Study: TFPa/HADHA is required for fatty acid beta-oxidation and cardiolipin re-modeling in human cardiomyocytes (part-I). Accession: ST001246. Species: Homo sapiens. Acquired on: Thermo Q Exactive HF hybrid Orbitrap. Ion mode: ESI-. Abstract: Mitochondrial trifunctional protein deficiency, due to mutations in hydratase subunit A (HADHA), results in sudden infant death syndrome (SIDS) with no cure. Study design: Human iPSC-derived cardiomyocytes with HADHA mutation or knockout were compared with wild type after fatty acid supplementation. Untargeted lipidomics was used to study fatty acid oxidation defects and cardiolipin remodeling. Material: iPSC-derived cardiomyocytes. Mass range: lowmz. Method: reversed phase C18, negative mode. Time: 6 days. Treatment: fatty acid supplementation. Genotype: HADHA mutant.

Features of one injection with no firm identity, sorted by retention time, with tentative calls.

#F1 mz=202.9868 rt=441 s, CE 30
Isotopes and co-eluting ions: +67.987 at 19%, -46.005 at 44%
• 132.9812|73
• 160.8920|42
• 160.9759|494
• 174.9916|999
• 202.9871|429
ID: Precursor loses CO to 174.9916, C2H2O to 160.9759. Tentative formulas, best first: C6H4ClN2O4- 0.42. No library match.

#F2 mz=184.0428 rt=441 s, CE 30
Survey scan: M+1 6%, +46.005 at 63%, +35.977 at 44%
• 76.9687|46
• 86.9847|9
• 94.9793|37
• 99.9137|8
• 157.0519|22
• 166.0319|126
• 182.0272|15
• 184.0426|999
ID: Precursor loses H2O to 166.0319. No confident formula. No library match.

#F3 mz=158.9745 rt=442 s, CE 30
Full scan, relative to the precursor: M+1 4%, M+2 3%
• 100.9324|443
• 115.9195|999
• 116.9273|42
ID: Reads as inorganic or metal-containing ion.

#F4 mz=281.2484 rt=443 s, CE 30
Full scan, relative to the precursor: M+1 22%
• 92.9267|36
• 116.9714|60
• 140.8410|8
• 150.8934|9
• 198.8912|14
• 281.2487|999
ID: Reads as inorganic or metal-containing ion. A better scan would help confirm this.

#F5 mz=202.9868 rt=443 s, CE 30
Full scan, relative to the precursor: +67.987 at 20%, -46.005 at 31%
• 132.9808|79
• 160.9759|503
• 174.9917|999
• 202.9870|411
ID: Precursor loses CO to 174.9917, C2H2O to 160.9759. Tentative formulas, best first: C6H4ClN2O4- 0.44. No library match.

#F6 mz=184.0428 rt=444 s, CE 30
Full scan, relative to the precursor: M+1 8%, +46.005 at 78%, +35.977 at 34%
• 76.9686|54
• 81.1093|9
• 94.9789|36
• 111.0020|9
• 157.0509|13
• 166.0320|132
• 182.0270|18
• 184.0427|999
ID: Precursor loses H2O to 166.0320. No confident formula. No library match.

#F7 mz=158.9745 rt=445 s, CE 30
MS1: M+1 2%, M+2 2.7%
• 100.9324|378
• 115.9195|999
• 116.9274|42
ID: Reads as inorganic or metal-containing ion.

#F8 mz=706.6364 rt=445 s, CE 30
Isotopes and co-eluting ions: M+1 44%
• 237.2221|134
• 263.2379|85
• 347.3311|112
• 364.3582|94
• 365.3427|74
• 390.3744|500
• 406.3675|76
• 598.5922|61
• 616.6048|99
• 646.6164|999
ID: Composition C44H84NO5-; not identified further.

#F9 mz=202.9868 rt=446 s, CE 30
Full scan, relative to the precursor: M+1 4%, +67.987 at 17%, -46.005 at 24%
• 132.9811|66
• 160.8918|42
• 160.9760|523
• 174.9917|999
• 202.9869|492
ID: Precursor loses CO to 174.9917, C2H2O to 160.9760. Tentative formulas, best first: C5H4N2O5P- 0.41. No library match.

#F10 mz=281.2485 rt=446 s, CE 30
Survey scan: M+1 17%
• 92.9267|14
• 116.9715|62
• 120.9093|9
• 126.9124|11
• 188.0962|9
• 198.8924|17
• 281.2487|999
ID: Reads as inorganic or metal-containing ion. A better scan would help confirm this.

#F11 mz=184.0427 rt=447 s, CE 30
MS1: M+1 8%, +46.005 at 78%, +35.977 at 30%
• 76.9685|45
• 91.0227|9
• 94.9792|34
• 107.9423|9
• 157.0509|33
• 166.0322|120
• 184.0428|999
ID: Precursor loses H2O to 166.0322. No confident formula. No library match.

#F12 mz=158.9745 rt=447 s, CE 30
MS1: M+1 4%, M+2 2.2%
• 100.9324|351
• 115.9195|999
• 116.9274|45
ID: Reads as inorganic or metal-containing ion.

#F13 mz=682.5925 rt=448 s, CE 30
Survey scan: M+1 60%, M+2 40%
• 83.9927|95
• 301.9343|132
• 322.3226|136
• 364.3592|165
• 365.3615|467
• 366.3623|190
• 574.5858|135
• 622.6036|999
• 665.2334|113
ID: Composition C42H81ClNO3-; not identified further. This ion alone may not settle the call.

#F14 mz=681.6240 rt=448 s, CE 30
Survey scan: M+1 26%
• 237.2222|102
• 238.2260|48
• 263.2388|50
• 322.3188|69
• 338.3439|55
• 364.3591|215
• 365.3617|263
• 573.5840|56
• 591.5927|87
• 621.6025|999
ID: Composition C42H82NO5-; not identified further. What was isolated is the M+1 isotope of that ion.

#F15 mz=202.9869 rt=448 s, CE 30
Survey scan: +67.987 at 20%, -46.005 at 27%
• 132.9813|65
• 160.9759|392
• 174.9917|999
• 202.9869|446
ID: Precursor loses CO to 174.9917, C2H2O to 160.9759. Tentative formulas, best first: C6H4ClN2O4- 0.45. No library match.
